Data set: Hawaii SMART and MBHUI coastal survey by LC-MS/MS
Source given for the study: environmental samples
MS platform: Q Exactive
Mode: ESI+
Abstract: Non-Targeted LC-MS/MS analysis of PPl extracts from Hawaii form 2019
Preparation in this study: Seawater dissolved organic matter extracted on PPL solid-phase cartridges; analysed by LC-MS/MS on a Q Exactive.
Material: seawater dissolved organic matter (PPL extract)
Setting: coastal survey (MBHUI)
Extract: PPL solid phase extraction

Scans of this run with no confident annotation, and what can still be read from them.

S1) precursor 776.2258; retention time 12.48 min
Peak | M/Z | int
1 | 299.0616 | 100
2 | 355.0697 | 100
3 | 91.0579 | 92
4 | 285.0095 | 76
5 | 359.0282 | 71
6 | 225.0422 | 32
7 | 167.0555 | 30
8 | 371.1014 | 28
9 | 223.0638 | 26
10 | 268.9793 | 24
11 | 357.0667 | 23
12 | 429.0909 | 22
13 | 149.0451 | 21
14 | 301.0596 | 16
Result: Reads as siloxane background ion. Confidence 0.95.

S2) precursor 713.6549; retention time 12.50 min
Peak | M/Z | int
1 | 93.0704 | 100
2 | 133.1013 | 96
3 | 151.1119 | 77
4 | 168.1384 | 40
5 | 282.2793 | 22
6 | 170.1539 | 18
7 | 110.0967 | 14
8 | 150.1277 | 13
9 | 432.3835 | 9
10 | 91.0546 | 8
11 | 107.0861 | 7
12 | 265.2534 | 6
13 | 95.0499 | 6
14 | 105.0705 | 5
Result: Candidate ion formulas, none certain: C46H85N2O3+ (92% of fragment height). If right, neutral C46H84N2O3, [M+H]+. If C46H85N2O3+: peaks explained: 282.2793 C18H36NO+, 170.1539 C10H20NO+, 168.1384 C10H18NO+, 151.1119 C10H15O+, 110.0967 C7H12N+, 93.0704 C7H9+.

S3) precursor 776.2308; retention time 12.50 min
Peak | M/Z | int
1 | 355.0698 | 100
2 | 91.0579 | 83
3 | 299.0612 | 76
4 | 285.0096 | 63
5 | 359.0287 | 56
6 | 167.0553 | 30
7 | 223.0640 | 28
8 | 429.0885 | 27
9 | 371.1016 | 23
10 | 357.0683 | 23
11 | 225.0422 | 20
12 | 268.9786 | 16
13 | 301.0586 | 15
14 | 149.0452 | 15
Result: Fragments with one fitting formula: 149.0452 C5H9O5+.

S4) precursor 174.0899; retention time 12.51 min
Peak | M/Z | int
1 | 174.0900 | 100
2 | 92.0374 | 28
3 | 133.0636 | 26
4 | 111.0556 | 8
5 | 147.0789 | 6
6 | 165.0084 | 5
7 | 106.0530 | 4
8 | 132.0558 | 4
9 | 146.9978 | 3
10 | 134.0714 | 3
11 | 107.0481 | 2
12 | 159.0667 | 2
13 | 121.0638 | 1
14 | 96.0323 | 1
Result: Losses from the precursor: HCN to 147.0789. Fragments with one fitting formula: 159.0667 C8H7N4+, 134.0714 C7H8N3+, 132.0558 C7H6N3+.

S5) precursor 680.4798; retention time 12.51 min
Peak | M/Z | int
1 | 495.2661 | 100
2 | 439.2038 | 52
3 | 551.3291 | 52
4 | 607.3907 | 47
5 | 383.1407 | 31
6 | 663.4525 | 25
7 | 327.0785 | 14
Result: Fragments: 551.3291 C34H48O4P+, 495.2661 C30H40O4P+, 439.2038 C26H32O4P+. Likely Tris(2,4-di-tert-butylphenyl)phosphate, CC(C)(C)c1ccc(OP(=O)(Oc2ccc(C(C)(C)C)cc2C(C)(C)C)Oc2ccc(C(C)(C)C)cc2C(C)(C)C)c(C(C)(C)C)c1 (C42H63O4P, [M+NH4]+). Likely class: Organic phosphoric acids and derivatives. Confidence 0.84.
Structure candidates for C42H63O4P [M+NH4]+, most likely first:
  Tris(2,4-di-tert-butylphenyl)phosphate, CC(C)(C)c1ccc(OP(=O)(Oc2ccc(C(C)(C)C)cc2C(C)(C)C)Oc2ccc(C(C)(C)C)cc2C(C)(C)C)c(C(C)(C)C)c1: 0.84
  none of these: 0.16

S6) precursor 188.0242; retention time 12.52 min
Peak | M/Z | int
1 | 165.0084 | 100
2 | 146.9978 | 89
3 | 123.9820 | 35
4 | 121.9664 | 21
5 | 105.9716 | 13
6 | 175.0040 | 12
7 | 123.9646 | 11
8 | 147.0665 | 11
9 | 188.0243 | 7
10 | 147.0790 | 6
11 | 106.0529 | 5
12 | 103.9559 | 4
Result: Likely iron adduct ion: FeC5H12N2O2+. A better scan would help confirm this. Confidence 0.79.

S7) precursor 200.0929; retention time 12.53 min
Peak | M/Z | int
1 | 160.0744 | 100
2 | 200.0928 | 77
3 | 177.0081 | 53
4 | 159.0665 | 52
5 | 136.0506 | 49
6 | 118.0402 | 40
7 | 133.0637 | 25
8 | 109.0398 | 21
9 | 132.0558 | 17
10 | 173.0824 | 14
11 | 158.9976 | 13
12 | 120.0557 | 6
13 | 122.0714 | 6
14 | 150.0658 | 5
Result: Composition C10H10N5+; not identified further. A better scan would help confirm this. Confidence 0.91.

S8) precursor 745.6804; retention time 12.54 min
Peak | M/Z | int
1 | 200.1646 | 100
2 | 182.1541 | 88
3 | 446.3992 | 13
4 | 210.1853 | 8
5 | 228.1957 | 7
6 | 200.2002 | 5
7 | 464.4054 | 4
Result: Candidate ion formulas, none certain: C47H89N2O4+ (86% of fragment height).

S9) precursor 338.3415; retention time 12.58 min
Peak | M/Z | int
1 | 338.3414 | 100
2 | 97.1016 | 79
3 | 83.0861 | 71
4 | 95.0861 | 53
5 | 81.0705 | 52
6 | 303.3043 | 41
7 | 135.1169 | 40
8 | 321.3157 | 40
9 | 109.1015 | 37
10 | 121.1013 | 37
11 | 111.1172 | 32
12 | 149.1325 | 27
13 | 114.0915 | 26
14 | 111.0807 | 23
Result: Main product ions: 303.3043 C22H39+, 135.1169 C10H15+, 97.1016 C7H13+, 95.0861 C7H11+, 83.0861 C6H11+, 81.0705 C6H9+. Ion C22H44NO+, likely [M+H]+ of C22H43NO; structure open. Likely class: Fatty Acyls. Confidence 0.98.

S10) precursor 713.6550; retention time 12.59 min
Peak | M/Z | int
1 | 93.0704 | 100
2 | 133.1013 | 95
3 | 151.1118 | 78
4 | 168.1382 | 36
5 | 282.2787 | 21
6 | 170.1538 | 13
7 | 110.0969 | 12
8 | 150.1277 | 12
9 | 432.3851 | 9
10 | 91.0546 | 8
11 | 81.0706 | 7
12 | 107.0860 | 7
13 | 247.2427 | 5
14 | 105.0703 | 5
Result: Candidate ion formulas, none certain: C46H85N2O3+ (88% of fragment height). If right, neutral C46H84N2O3, [M+H]+. If C46H85N2O3+: assigned ions: 151.1118 C10H15O+, 93.0704 C7H9+.

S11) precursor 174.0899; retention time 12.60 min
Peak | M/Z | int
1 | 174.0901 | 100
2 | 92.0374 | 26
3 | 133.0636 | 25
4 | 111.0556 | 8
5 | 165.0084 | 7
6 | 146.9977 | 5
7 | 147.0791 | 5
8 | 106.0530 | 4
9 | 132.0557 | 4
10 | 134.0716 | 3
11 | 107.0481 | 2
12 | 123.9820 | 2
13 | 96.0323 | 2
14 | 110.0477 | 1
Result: Losses from the precursor: HCN to 147.0791. Fragments with one fitting formula: 134.0716 C7H8N3+, 132.0557 C7H6N3+.

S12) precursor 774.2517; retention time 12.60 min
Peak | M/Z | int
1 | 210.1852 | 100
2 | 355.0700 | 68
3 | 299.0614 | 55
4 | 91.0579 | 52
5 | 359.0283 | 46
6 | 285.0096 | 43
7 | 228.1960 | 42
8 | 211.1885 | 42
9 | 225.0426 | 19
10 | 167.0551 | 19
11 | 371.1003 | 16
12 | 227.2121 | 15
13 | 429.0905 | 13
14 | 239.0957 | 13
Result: Reads as siloxane background ion. Confidence 0.95.

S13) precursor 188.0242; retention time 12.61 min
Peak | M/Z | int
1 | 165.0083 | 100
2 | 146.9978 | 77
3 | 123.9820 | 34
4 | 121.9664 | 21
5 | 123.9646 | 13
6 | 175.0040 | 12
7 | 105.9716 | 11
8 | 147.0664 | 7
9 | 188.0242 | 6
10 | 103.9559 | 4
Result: Likely iron adduct ion: FeC5H12N2O2+. Confidence 0.81.

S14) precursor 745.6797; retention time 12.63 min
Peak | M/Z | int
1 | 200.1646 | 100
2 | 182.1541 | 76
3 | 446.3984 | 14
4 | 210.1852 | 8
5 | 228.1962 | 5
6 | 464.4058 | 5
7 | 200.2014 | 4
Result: Candidate ion formulas, none certain: C47H89N2O4+ (81% of fragment height).

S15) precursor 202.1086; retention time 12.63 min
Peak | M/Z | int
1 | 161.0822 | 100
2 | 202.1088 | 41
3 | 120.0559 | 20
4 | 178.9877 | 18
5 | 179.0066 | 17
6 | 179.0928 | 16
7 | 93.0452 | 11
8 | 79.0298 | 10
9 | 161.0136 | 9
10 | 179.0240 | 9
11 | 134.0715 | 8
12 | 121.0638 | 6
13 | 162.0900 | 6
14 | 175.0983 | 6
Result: Peaks explained: 161.0822 C8H9N4+, 120.0559 C6H6N3+, 93.0452 C5H5N2+, 79.0298 C4H3N2+. Best ion formula, uncertain: C10H12N5+. Confidence 0.76.
